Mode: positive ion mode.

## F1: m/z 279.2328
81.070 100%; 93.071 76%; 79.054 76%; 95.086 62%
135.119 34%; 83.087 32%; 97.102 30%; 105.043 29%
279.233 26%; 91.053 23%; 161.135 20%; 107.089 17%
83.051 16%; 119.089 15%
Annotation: Composition C18H31O2+; not identified further. Confidence 0.99. Eluted at 4.1 min.
Peak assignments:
  79.054 = C6H7+
  81.070 = C6H9+ loss of C12H22O2
  83.087 = C6H11+ loss of C12H20O2
  91.053 = C7H7+ loss of C11H24O2
  93.071 = C7H9+ loss of C11H22O2
  95.086 = C7H11+ loss of C11H20O2
  97.102 = C7H13+ loss of C11H18O2
  279.233 = C18H31O2+ (precursor)

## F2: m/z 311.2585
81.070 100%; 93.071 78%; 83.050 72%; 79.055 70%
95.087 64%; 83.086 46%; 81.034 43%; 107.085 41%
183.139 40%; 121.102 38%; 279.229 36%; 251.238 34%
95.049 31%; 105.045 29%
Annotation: Tentatively the lipid FA 18:2;O methyl ester (C19H34O3, [M+H]+). Confidence 0.50. Eluted at 4.2 min.
Peak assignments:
  79.055 = C6H7+
  81.034 = C5H5O+
  81.070 = C6H9+
  83.050 = C5H7O+
  83.086 = C6H11+
  93.071 = C7H9+
  95.049 = C6H7O+
  95.087 = C7H11+
  107.085 = C8H11+
  121.102 = C9H13+ loss of C10H22O3
  183.139 = C11H19O2+ loss of C8H16O
  251.238 = C17H31O+ loss of C2H4O2
  279.229 = C18H31O2+ loss of CH4O

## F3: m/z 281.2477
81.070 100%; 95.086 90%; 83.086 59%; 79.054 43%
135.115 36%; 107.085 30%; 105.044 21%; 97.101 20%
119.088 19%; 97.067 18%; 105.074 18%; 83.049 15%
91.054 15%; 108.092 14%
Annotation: Composition C18H33O2+; not identified further. Confidence 1.00. Eluted at 4.2 min.
Peak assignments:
  79.054 = C6H7+
  81.070 = C6H9+
  83.049 = C5H7O+ loss of C13H26O
  83.086 = C6H11+ loss of C12H22O2
  91.054 = C7H7+ loss of C11H26O2
  95.086 = C7H11+ loss of C11H22O2
  97.101 = C7H13+ loss of C11H20O2
  107.085 = C8H11+ loss of C10H22O2

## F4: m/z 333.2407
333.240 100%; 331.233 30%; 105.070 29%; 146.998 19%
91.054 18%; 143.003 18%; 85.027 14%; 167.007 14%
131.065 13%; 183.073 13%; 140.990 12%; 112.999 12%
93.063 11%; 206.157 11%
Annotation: Composition C19H34NaO3+; not identified further. Another ion of the same compound would help confirm this. Eluted at 4.2 min.

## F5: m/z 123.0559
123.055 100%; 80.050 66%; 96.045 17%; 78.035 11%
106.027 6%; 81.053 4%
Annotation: [M+H]+ of C6H6N2O, probably Nicotinamide, NC(=O)c1cccnc1. Class: Pyridines and derivatives. Confidence 0.89. Eluted at 4.2 min.
Possible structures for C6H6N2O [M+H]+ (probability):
  Nicotinamide, NC(=O)c1cccnc1, p=0.89
  not listed, p=0.11
Peak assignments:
  78.035 = C5H4N+ loss of CH3NO
  80.050 = C5H6N+ loss of HNCO
  96.045 = C5H6NO+ loss of HCN
  106.027 = C6H4NO+ loss of NH3
  123.055 = C6H7N2O+ (precursor)

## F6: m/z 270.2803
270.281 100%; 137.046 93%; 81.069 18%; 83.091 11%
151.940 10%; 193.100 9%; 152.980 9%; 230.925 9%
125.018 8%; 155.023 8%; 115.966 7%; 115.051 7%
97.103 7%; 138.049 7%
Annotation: Ion formula probably C17H36NO+. A better scan would help confirm this. Eluted at 4.3 min.

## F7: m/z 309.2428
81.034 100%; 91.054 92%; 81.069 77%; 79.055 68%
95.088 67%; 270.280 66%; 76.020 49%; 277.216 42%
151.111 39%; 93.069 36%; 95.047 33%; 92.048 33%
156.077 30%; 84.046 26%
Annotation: Ion formula probably C19H33O3+. Some main peaks are unassigned, so the spectrum may be mixed. Eluted at 4.3 min.

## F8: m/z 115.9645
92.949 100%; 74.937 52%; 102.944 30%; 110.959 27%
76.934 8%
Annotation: Likely inorganic or metal-containing ion. Confidence 0.80. Eluted at 4.3 min.

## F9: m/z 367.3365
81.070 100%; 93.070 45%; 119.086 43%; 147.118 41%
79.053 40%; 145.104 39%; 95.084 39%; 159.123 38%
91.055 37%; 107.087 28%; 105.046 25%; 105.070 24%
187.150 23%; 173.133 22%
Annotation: Ranked ion formulas (unconfirmed): C27H43+ (65% of fragment height). Under C27H43+: fragment formulas: 187.150 C14H19+, 173.133 C13H17+, 147.118 C11H15+, 119.086 C9H11+, 105.070 C8H9+, 95.084 C7H11+, 93.070 C7H9+, 91.055 C7H7+, 81.070 C6H9+, 79.053 C6H7+. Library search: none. Eluted at 4.4 min.

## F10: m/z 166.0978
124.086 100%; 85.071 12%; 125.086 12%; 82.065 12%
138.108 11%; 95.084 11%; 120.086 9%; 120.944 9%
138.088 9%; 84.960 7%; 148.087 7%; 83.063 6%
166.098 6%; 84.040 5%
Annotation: Likely formula C8H11N3O ([M+H]+, ion C8H12N3O+). Confidence 0.70. Eluted at 4.4 min.
Peak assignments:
  82.065 = C5H8N+ loss of C3H4N2O
  124.086 = C6H10N3+ loss of C2H2O
  148.087 = C8H10N3+ loss of H2O
  166.098 = C8H12N3O+ (precursor)

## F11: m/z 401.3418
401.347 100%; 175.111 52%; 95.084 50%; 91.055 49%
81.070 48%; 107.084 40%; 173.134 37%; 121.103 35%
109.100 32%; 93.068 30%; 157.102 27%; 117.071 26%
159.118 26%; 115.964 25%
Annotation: By mass alone: 159.118 C12H15+, 157.102 C12H13+, 117.071 C9H9+, 91.055 C7H7+, 81.070 C6H9+. Often a marker: 91.055 (benzyl or tropylium); isomers are possible. Ranked ion formulas (unconfirmed): C22H45N2O4+ (67% of fragment height). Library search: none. Eluted at 4.5 min.

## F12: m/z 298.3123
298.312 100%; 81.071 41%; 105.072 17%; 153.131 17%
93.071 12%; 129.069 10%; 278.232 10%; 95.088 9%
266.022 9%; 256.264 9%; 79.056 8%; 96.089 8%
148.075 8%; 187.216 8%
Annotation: Ion formula probably C19H40NO+. A better scan would help confirm this. Eluted at 4.5 min.

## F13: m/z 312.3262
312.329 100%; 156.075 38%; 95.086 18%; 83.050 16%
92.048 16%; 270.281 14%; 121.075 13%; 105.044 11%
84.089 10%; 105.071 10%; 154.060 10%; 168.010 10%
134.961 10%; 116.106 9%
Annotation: Ion formula probably C20H42NO+. A better scan would help confirm this. Eluted at 4.6 min.

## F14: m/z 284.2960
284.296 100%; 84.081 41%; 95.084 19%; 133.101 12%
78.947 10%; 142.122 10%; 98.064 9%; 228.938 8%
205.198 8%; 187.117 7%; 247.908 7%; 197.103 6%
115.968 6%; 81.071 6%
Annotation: Likely formula C18H37NO ([M+H]+, ion C18H38NO+). Eluted at 4.6 min.

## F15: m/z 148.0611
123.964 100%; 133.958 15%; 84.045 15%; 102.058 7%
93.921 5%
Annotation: Composition C5H10NO4+; not identified further. Some main peaks are unassigned, so the spectrum may be mixed. Eluted at 4.6 min.

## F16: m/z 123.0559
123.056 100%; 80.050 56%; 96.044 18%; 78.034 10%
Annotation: [M+H]+ of C6H6N2O, probably Nicotinamide, NC(=O)c1cccnc1. Class: Pyridines and derivatives. Confidence 0.89. Eluted at 4.7 min.
Possible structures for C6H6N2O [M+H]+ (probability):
  Nicotinamide, NC(=O)c1cccnc1, p=0.89
  not listed, p=0.11
Peak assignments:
  78.034 = C5H4N+ loss of CH3NO
  80.050 = C5H6N+ loss of HNCO
  96.044 = C5H6NO+ loss of HCN
  123.056 = C6H7N2O+ (precursor)

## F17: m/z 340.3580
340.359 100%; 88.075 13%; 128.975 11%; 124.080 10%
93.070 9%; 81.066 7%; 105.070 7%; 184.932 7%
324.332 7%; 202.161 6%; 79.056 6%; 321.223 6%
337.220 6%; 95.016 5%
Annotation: Ion formula probably C22H46NO+. A better scan would help confirm this. Eluted at 4.8 min.

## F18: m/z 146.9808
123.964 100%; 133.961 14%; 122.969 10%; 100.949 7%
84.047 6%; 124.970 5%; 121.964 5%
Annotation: Likely inorganic or metal-containing ion. Confidence 0.80. Eluted at 5.0 min.

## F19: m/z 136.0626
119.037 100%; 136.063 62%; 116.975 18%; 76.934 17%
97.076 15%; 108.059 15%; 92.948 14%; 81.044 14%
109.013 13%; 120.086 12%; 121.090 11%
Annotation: Ion formula probably C5H6N5+. Eluted at 5.1 min.

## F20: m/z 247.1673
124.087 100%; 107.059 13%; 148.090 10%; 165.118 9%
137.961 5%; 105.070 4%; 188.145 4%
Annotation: Composition C12H19N6+; not identified further. A better scan would help confirm this. Confidence 0.94. Eluted at 5.3 min.
Peak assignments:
  105.070 = C8H9+ loss of C4H10N6
  107.059 = C6H7N2+ loss of C6H12N4
  124.087 = C6H10N3+ loss of C6H9N3

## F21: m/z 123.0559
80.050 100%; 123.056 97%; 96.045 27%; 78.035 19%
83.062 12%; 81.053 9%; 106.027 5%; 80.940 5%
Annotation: [M+H]+ of C6H6N2O, probably Nicotinamide, NC(=O)c1cccnc1. Class: Pyridines and derivatives. Confidence 0.88. Eluted at 5.3 min.
Possible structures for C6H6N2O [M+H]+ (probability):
  Nicotinamide, NC(=O)c1cccnc1, p=0.88
  Isonicotinamide, NC(=O)c1ccncc1, p=0.06
  not listed, p=0.06
Peak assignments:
  78.035 = C5H4N+ loss of CH3NO
  80.050 = C5H6N+ loss of HNCO
  96.045 = C5H6NO+ loss of HCN
  106.027 = C6H4NO+ loss of NH3
  123.056 = C6H7N2O+ (precursor)

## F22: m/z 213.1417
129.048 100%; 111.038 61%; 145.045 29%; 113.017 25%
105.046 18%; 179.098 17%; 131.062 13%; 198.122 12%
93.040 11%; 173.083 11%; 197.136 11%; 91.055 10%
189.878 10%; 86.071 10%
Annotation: By mass alone: 91.055 C7H7+. No formula scored well. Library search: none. Eluted at 5.3 min.

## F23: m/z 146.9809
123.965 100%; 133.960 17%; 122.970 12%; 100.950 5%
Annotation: Likely inorganic or metal-containing ion. Confidence 0.80. Eluted at 5.4 min.

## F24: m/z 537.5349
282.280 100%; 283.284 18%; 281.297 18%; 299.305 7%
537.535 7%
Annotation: Tentatively N-[2-(hexadecanoylamino)ethyl]hexadecanamide, CCCCCCCCCCCCCCCC(=O)NCCNC(=O)CCCCCCCCCCCCCCC or a related isomer (C34H68N2O2, [M+H]+). Class: Fatty Acyls. Confidence 0.68. Eluted at 5.5 min.
Possible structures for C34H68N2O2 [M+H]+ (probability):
  N-[2-(hexadecanoylamino)ethyl]hexadecanamide, CCCCCCCCCCCCCCCC(=O)NCCNC(=O)CCCCCCCCCCCCCCC, p=0.68
  not listed, p=0.32
Peak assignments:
  281.297 = C18H37N2+
  282.280 = C18H36NO+
  299.305 = C18H39N2O+
  537.535 = C34H69N2O2+ (precursor)

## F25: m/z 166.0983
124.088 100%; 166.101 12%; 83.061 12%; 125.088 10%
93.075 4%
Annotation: Likely formula C8H11N3O ([M+H]+, ion C8H12N3O+). A better scan would help confirm this. Confidence 0.93. Eluted at 5.6 min.
Peak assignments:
  83.061 = C4H7N2+ loss of C4H5NO
  124.088 = C6H10N3+ loss of C2H2O

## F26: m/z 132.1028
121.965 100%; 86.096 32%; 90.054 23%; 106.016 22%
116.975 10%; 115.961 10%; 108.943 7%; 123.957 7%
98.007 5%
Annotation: Composition C6H14NO2+; not identified further. A better scan would help confirm this. Some main peaks are unassigned, so the spectrum may be mixed. Eluted at 5.8 min.

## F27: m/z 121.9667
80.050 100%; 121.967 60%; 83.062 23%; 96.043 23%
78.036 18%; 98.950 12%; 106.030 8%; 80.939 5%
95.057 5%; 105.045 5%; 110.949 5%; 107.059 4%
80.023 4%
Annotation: Likely inorganic or metal-containing ion. A better scan would help confirm this. Confidence 0.78. Eluted at 5.8 min.

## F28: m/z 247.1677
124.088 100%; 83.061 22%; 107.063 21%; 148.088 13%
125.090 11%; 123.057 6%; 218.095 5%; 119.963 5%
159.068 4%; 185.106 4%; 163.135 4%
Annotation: Ion formula probably C12H19N6+. Confidence 0.74. Eluted at 5.9 min.
Peak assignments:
  83.061 = C4H7N2+ loss of C8H12N4
  124.088 = C6H10N3+ loss of C6H9N3
  148.088 = C8H10N3+ loss of C4H9N3
  159.068 = C8H7N4+ loss of C4H12N2

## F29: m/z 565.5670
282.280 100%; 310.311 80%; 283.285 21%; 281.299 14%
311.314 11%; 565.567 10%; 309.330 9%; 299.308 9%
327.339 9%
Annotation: Likely N-[2-(hexadecanoylamino)ethyl]octadecanamide, CCCCCCCCCCCCCCCCCC(=O)NCCNC(=O)CCCCCCCCCCCCCCC or a close isomer (C36H72N2O2, [M+H]+). Confidence 0.72. Eluted at 5.9 min.
Possible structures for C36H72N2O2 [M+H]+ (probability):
  N-[2-(hexadecanoylamino)ethyl]octadecanamide, CCCCCCCCCCCCCCCCCC(=O)NCCNC(=O)CCCCCCCCCCCCCCC, p=0.72
  not listed, p=0.28
Peak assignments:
  282.280 = C18H36NO+
  299.308 = C18H39N2O+
  309.330 = C20H41N2+
  310.311 = C20H40NO+
  327.339 = C20H43N2O+
  565.567 = C36H73N2O2+ (precursor)

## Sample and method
Organism: Mus musculus
MS platform: maXis
Sample: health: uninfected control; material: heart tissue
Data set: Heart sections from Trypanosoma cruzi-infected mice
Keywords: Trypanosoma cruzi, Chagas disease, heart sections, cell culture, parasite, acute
